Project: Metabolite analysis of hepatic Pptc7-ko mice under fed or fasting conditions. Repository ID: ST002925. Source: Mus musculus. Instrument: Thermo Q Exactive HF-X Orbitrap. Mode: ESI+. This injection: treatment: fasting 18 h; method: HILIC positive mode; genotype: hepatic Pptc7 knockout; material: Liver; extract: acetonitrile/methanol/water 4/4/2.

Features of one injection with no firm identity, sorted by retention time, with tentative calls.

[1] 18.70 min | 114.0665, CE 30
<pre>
60.056 [1]
68.050 [1]
69.071 [1]
70.066 [1]
72.045 [2] [C3H6NO+ (loss of CH2N2)]
79.055 [1]
86.072 [15] [C3H8N3+ (loss of CO)]
97.076 [1]
104.082 [2]
114.067 [100] [C4H8N3O+ precursor]
</pre>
Tentatively Creatinine, CN1CC(=O)NC1=N or a related isomer (C4H7N3O, [M+H]+). Class: Carboxylic acids and derivatives.
Candidates, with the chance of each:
  Creatinine, CN1CC(=O)NC1=N as [M+H]+: 0.38
  Creatine, CN(CC(=O)O)C(=N)N as [M+H-H2O]+: 0.07
  not listed: 0.55

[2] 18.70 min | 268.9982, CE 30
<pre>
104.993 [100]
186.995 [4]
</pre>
Reads as salt cluster ion (C6H9O6Na4+).

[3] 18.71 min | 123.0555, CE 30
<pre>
67.055 [1] [C5H7+ (loss of CN2O)]
78.063 [5]
80.050 [17] [C5H6N+ (loss of HNCO)]
96.045 [5] [C5H6NO+ (loss of HCN)]
106.029 [2] [C6H4NO+ (loss of NH3)]
117.102 [3]
123.056 [100] [C6H7N2O+ precursor]
</pre>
[M+H]+ of C6H6N2O, probably Nicotinamide, NC(=O)c1cccnc1. Class: Pyridines and derivatives.
Candidates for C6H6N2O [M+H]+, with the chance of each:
  Nicotinamide, NC(=O)c1cccnc1: 0.70
  not listed: 0.30

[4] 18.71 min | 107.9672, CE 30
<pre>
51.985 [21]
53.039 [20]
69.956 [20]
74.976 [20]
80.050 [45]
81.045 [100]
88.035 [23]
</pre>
No formula scored well. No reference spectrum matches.

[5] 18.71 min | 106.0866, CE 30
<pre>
58.066 [27] [C3H8N+ (loss of CH4O2)]
60.045 [5] [C2H6NO+ (loss of C2H6O)]
70.066 [82] [C4H8N+ (loss of 2 H2O)]
88.076 [100] [C4H10NO+ (loss of H2O)]
106.087 [88] [C4H12NO2+ precursor]
</pre>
Tentatively Diethanolamine, OCCNCCO (C4H11NO2, [M+H]+).
Candidates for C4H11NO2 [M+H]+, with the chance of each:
  Diethanolamine, OCCNCCO: 0.61
  not listed: 0.39

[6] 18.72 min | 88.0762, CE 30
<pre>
53.039 [4] [C4H5+ (loss of H2O + NH3)]
58.066 [3] [C3H8N+ (loss of CH2O)]
59.050 [12] [C3H7O+ (loss of CH3N)]
70.066 [52] [C4H8N+ (loss of H2O)]
71.050 [8] [C4H7O+ (loss of NH3)]
88.076 [100] [C4H10NO+ precursor]
</pre>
C4H10NO+; most likely C4H9NO as [M+H]+. No structure assigned.
Candidates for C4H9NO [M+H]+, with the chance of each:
  3-aminobut-3-en-2-ol, C=C(N)C(C)O: 0.12
  1-aminobut-3-en-1-ol, C=CCC(N)O: 0.04
  2-methylazetidin-2-ol, CC1(O)CCN1: 0.04
  not listed: 0.80

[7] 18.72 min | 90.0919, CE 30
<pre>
70.066 [9]
72.081 [100] [C4H10N+ (loss of H2O)]
90.092 [48] [C4H12NO+ precursor]
</pre>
C4H12NO+; most likely C4H11NO as [M+H]+. No structure assigned.
Candidates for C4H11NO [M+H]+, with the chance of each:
  Dimethylethanolamine, CN(C)CCO: 0.48
  2-(ethylamino)ethanol, CCNCCO: 0.04
  not listed: 0.48

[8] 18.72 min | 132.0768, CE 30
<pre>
57.034 [9] [C3H5O+ (loss of CH5N3O)]
86.097 [12]
87.056 [4] [C3H7N2O+ (loss of CH3NO)]
90.055 [100] [C3H8NO2+ (loss of CH2N2)]
132.077 [56] [C4H10N3O2+ precursor]
</pre>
[M+H]+ of C4H9N3O2, probably Creatine, CN(CC(=O)O)C(=N)N. Class: Carboxylic acids and derivatives.
Candidates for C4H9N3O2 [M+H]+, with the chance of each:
  Creatine, CN(CC(=O)O)C(=N)N: 0.87
  not listed: 0.13

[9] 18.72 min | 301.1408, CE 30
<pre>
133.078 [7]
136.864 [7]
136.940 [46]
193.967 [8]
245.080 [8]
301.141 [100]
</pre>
Tentative composition C16H22NaO4+.

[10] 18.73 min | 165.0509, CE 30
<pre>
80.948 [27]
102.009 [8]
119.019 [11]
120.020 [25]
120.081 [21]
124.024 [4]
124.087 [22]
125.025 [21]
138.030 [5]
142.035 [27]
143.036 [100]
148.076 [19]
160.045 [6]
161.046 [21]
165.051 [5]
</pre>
Reads as magnesium adduct ion (MgC6H9N2O2+). A better scan would help confirm this.

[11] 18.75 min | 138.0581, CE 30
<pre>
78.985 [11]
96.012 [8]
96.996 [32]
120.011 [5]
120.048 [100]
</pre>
Precursor loses H2O to 120.048, C3H9N to 78.985. No formula scored well. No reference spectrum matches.

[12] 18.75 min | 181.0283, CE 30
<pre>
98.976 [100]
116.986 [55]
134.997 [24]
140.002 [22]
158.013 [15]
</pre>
Reads as calcium adduct ion (CaC6H9N2O2+).

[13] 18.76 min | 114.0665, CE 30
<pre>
68.050 [1]
69.071 [1]
72.045 [2] [C3H6NO+ (loss of CH2N2)]
72.081 [1]
79.055 [1]
86.072 [14] [C3H8N3+ (loss of CO)]
96.081 [2]
97.077 [1]
104.082 [2]
114.067 [100] [C4H8N3O+ precursor]
</pre>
Tentatively Creatinine, CN1CC(=O)NC1=N or a related isomer (C4H7N3O, [M+H]+). Class: Carboxylic acids and derivatives.
Candidates, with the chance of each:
  Creatinine, CN1CC(=O)NC1=N as [M+H]+: 0.38
  Creatine, CN(CC(=O)O)C(=N)N as [M+H-H2O]+: 0.07
  not listed: 0.55

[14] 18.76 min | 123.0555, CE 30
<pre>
78.034 [1] [C5H4N+ (loss of CH3NO)]
78.063 [3]
80.050 [17] [C5H6N+ (loss of HNCO)]
96.045 [5] [C5H6NO+ (loss of HCN)]
106.029 [1] [C6H4NO+ (loss of NH3)]
117.103 [2]
123.056 [100] [C6H7N2O+ precursor]
</pre>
Tentatively Nicotinamide, NC(=O)c1cccnc1 (C6H6N2O, [M+H]+). Class: Pyridines and derivatives.
Candidates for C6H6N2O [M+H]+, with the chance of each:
  Nicotinamide, NC(=O)c1cccnc1: 0.63
  not listed: 0.37

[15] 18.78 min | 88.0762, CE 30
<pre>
53.039 [4] [C4H5+ (loss of H2O + NH3)]
59.050 [8] [C3H7O+ (loss of CH3N)]
70.066 [40] [C4H8N+ (loss of H2O)]
71.050 [8] [C4H7O+ (loss of NH3)]
88.076 [100] [C4H10NO+ precursor]
</pre>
C4H10NO+; most likely C4H9NO as [M+H]+. No structure assigned.
Candidates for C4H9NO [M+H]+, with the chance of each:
  3-aminobut-3-en-2-ol, C=C(N)C(C)O: 0.12
  1-aminobut-3-en-1-ol, C=CCC(N)O: 0.04
  2-methylazetidin-2-ol, CC1(O)CCN1: 0.04
  not listed: 0.80

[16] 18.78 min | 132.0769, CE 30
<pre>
86.097 [13]
90.056 [100] [C3H8NO2+ (loss of CH2N2)]
132.077 [62] [C4H10N3O2+ precursor]
</pre>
[M+H]+ of C4H9N3O2, probably Creatine, CN(CC(=O)O)C(=N)N. Class: Carboxylic acids and derivatives.
Candidates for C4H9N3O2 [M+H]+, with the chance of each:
  Creatine, CN(CC(=O)O)C(=N)N: 0.87
  not listed: 0.13

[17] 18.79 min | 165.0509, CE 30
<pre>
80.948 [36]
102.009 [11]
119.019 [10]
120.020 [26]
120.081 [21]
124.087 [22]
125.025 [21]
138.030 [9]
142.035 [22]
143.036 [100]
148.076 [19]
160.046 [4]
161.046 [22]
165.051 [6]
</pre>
Reads as magnesium adduct ion (MgC6H9N2O2+). A better scan would help confirm this.

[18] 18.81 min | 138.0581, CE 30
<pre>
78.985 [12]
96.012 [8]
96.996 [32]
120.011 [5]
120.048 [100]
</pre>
Precursor loses H2O to 120.048, C3H9N to 78.985. No formula scored well. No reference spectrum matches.

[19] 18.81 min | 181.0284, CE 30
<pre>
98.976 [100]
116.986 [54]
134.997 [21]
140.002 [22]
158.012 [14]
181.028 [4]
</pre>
Reads as calcium adduct ion (CaC6H9N2O2+).

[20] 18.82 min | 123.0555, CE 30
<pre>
78.034 [1] [C5H4N+ (loss of CH3NO)]
78.063 [1]
80.050 [17] [C5H6N+ (loss of HNCO)]
96.045 [5] [C5H6NO+ (loss of HCN)]
106.029 [1] [C6H4NO+ (loss of NH3)]
123.056 [100] [C6H7N2O+ precursor]
</pre>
Tentatively Nicotinamide, NC(=O)c1cccnc1 (C6H6N2O, [M+H]+). Class: Pyridines and derivatives.
Candidates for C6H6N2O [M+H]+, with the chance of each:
  Nicotinamide, NC(=O)c1cccnc1: 0.64
  not listed: 0.36

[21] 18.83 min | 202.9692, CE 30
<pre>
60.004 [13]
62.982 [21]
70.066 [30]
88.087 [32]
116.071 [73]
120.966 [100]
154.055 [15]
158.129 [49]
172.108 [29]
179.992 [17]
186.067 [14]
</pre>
Reads as salt cluster ion (C2H6O6PNa2+). A better scan would help confirm this.

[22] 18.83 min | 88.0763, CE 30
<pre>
53.039 [4] [C4H5+ (loss of H2O + NH3)]
59.050 [11] [C3H7O+ (loss of CH3N)]
70.066 [53] [C4H8N+ (loss of H2O)]
71.050 [6] [C4H7O+ (loss of NH3)]
72.999 [2]
88.076 [100] [C4H10NO+ precursor]
</pre>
C4H10NO+; most likely C4H9NO as [M+H]+. No structure assigned.
Candidates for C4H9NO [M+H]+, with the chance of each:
  3-aminobut-3-en-2-ol, C=C(N)C(C)O: 0.12
  1-aminobut-3-en-1-ol, C=CCC(N)O: 0.04
  2-methylazetidin-2-ol, CC1(O)CCN1: 0.04
  not listed: 0.80
